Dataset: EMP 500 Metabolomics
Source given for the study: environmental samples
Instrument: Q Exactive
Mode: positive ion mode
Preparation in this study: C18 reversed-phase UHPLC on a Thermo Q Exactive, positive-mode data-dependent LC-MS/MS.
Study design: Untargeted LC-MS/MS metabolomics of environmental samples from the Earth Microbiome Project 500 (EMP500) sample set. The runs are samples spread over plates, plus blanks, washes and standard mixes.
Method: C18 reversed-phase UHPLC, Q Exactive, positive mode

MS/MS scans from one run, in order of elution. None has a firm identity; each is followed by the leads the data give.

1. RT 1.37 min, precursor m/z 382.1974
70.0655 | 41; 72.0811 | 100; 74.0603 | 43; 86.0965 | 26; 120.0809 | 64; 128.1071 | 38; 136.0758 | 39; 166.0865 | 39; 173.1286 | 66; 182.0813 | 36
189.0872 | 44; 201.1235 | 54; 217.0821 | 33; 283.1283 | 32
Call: By mass alone: 120.0809 C8H10N+, 86.0965 C5H12N+, 74.0603 C3H8NO+, 72.0811 C4H10N+, 70.0655 C4H8N+. Tentative formulas, best first: C18H28N3O6+, score 0.26. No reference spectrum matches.

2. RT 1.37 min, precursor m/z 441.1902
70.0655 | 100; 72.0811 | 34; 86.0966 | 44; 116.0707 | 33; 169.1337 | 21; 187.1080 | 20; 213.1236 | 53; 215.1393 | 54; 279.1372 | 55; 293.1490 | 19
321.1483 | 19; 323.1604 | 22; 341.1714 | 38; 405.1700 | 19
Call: Losses from the precursor: 2 H2O to 405.1700, C6H10O5 to 279.1372. By mass alone: 116.0707 C5H10NO2+, 86.0966 C5H12N+, 72.0811 C4H10N+, 70.0655 C4H8N+. Formula: undetermined. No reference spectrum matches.

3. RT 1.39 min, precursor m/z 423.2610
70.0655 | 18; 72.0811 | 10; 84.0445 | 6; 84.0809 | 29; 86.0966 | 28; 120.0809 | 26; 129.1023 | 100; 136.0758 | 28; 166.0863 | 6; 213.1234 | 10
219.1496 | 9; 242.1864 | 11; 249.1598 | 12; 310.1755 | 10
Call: [M+H]+ of C21H34N4O5; a weak lead is Lys-Leu-Tyr, CC(C)CC(NC(=O)C(N)CCCCN)C(=O)NC(Cc1ccc(O)cc1)C(=O)O or something close to it. (p = 0.52).
Structure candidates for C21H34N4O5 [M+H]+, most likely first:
0.12 Lys-Leu-Tyr, CC(C)CC(NC(=O)C(N)CCCCN)C(=O)NC(Cc1ccc(O)cc1)C(=O)O
0.12 Lys-Ile-Tyr, CCC(C)C(NC(=O)C(N)CCCCN)C(=O)NC(Cc1ccc(O)cc1)C(=O)O
0.11 Leu-Lys-Tyr, CC(C)CC(N)C(=O)NC(CCCCN)C(=O)NC(Cc1ccc(O)cc1)C(=O)O
0.65 other
Assigned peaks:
70.0655 C4H8N+
72.0811 C4H10N+
84.0445 C4H6NO+
84.0809 C5H10N+
86.0966 C5H12N+
120.0809 C8H10N+
129.1023 C6H13N2O+
136.0758 C8H10NO+
166.0863 C9H12NO2+
213.1234 C10H17N2O3+
219.1496 C13H19N2O+
242.1864 C12H24N3O2+
249.1598 C14H21N2O2+
310.1755 C15H24N3O4+

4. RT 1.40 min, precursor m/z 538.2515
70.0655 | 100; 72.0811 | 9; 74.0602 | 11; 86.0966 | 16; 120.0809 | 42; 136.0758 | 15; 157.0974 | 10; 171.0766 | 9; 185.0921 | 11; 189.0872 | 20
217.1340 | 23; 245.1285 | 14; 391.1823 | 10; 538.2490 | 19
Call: Tentative composition C24H36N5O9+. (p = 0.57).
Assigned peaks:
70.0655 C4H8N+
72.0811 C4H10N+
74.0602 C3H8NO+
86.0966 C5H12N+
120.0809 C8H10N+
136.0758 C8H10NO+
157.0974 C7H13N2O2+
171.0766 C7H11N2O3+
185.0921 C8H13N2O3+
189.0872 C7H13N2O4+
217.1340 C13H17N2O+
245.1285 C14H17N2O2+
391.1823 C15H27N4O8+
538.2490 precursor

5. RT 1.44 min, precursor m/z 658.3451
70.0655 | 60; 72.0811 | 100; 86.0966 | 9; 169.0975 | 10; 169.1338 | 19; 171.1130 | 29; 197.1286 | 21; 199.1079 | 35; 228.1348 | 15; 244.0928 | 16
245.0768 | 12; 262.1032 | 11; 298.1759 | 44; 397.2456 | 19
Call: By mass alone: 86.0966 C5H12N+, 72.0811 C4H10N+, 70.0655 C4H8N+. Formula: undetermined. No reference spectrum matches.

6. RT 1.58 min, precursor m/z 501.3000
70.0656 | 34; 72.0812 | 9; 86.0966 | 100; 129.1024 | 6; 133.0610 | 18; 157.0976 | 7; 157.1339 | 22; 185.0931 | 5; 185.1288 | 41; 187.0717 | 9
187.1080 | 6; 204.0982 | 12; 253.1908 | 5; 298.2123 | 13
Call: By mass alone: 86.0966 C5H12N+, 72.0812 C4H10N+, 70.0656 C4H8N+. Tentative formulas, best first: C25H45N2O6S+, score 0.08. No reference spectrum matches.

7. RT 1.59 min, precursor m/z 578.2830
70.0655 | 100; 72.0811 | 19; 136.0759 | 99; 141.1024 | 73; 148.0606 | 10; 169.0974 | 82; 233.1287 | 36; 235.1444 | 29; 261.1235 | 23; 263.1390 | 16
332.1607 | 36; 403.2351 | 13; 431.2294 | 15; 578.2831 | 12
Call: Tentative composition C27H40N5O9+. Likely class: Polypeptides. (p = 0.61).
Assigned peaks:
70.0655 C4H8N+
72.0811 C4H10N+
136.0759 C8H10NO+
141.1024 C7H13N2O+
148.0606 C5H10NO4+
169.0974 C8H13N2O2+
233.1287 C13H17N2O2+
235.1444 C13H19N2O2+
261.1235 C14H17N2O3+
263.1390 C14H19N2O3+
332.1607 C17H22N3O4+
578.2831 precursor

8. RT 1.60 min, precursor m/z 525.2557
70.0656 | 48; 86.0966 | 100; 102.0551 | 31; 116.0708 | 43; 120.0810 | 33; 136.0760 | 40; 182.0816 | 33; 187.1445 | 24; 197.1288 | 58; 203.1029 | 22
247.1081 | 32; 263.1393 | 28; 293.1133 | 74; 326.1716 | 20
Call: Tentative composition C24H37N4O9+. (p = 0.64).
Assigned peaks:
70.0656 C4H8N+
86.0966 C5H12N+
102.0551 C4H8NO2+
116.0708 C5H10NO2+
120.0810 C8H10N+
136.0760 C8H10NO+
182.0816 C9H12NO3+
187.1445 C9H19N2O2+
197.1288 C10H17N2O2+
203.1029 C8H15N2O4+
247.1081 C13H15N2O3+
263.1393 C14H19N2O3+
293.1133 C14H17N2O5+
326.1716 C15H24N3O5+

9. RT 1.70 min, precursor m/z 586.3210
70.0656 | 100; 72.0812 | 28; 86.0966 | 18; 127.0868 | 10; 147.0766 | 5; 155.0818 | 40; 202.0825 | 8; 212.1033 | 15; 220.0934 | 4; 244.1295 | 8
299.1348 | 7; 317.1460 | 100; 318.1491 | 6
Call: By mass alone: 86.0966 C5H12N+, 72.0812 C4H10N+, 70.0656 C4H8N+. Formula: undetermined. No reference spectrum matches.

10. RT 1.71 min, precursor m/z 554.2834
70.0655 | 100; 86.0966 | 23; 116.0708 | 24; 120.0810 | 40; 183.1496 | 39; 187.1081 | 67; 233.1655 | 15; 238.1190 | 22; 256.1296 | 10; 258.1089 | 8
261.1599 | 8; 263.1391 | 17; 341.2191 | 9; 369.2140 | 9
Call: By mass alone: 120.0810 C8H10N+, 116.0708 C5H10NO2+, 86.0966 C5H12N+, 70.0655 C4H8N+. Formula: undetermined. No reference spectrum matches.

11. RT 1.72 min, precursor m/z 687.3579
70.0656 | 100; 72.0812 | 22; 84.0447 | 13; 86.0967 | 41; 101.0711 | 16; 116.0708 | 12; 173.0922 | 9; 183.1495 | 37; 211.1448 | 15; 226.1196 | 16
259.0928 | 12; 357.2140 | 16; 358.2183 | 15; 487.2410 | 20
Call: By mass alone: 173.0922 C7H13N2O3+, 116.0708 C5H10NO2+, 101.0711 C4H9N2O+, 86.0967 C5H12N+, 84.0447 C4H6NO+, 72.0812 C4H10N+, 70.0656 C4H8N+. Formula: undetermined. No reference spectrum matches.

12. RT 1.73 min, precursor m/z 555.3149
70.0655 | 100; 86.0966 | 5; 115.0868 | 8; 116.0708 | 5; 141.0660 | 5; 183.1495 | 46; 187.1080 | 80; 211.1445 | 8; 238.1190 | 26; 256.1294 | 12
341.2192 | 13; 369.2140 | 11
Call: By mass alone: 141.0660 C6H9N2O2+, 115.0868 C5H11N2O+, 86.0966 C5H12N+, 70.0655 C4H8N+. Formula: undetermined. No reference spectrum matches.

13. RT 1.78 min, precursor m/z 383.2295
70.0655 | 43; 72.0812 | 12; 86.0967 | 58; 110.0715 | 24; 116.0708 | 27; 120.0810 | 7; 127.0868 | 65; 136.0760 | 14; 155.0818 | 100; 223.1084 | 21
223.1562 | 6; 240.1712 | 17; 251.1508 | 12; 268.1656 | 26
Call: C18H31N4O5+; most likely C18H30N4O5 as [M+H]+. No structure assigned. Likely class: Polypeptides. A better scan would help confirm this. (p = 0.83).
Structure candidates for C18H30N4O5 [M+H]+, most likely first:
0.08 CC(C)CC(NC(=O)C1CCCN1C(=O)C1CCCN1C(=O)CN)C(=O)O (in silico)
0.05 CCC(C)C(NC(=O)C1CCCN1C(=O)C1CCCN1C(=O)CN)C(=O)O (in silico)
0.87 other
Assigned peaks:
70.0655 C4H8N+
72.0812 C4H10N+
86.0967 C5H12N+
110.0715 C5H8N3+
116.0708 C5H10NO2+
120.0810 C8H10N+
127.0868 C6H11N2O+
136.0760 C8H10NO+
155.0818 C7H11N2O2+
223.1084 C11H15N2O3+
223.1562 C11H19N4O+
240.1712 C12H22N3O2+
251.1508 C12H19N4O2+
268.1656 C13H22N3O3+

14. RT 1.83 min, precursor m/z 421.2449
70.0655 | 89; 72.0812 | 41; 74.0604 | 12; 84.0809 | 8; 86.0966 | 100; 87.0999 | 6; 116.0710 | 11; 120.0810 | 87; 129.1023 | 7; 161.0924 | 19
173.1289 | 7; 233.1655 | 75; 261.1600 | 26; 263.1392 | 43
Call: Tentative composition C21H33N4O5+. (p = 0.58).
Assigned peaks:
70.0655 C4H8N+
72.0812 C4H10N+
74.0604 C3H8NO+
84.0809 C5H10N+
86.0966 C5H12N+
116.0710 C5H10NO2+
120.0810 C8H10N+
129.1023 C6H13N2O+
161.0924 C6H13N2O3+
173.1289 C8H17N2O2+
233.1655 C14H21N2O+
261.1600 C15H21N2O2+
263.1392 C14H19N2O3+

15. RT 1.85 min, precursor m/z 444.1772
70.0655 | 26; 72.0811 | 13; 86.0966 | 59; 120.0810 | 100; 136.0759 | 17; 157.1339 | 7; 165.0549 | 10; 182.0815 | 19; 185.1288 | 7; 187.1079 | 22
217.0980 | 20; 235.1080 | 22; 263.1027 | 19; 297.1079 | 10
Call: C22H26N3O7+; most likely C22H25N3O7 as [M+H]+. No structure assigned. (p = 0.82).
Structure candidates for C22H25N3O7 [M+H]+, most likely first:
0.19 Phe-Asp-Tyr, NC(Cc1ccccc1)C(=O)NC(CC(=O)O)C(=O)NC(Cc1ccc(O)cc1)C(=O)O
0.17 Asp-Phe-Tyr, NC(CC(=O)O)C(=O)NC(Cc1ccccc1)C(=O)NC(Cc1ccc(O)cc1)C(=O)O
0.03 NC(Cc1ccccc1)C(=O)NC(CC(=O)O)C(=O)NC(Cc1cccc(O)c1)C(=O)O (in silico)
0.61 other
Assigned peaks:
70.0655 C4H8N+
72.0811 C4H10N+
86.0966 C5H12N+
120.0810 C8H10N+
136.0759 C8H10NO+
157.1339 C8H17N2O+
165.0549 C9H9O3+
182.0815 C9H12NO3+
185.1288 C9H17N2O2+
187.1079 C8H15N2O3+
217.0980 C12H13N2O2+
235.1080 C12H15N2O3+
263.1027 C13H15N2O4+
297.1079 C13H17N2O6+
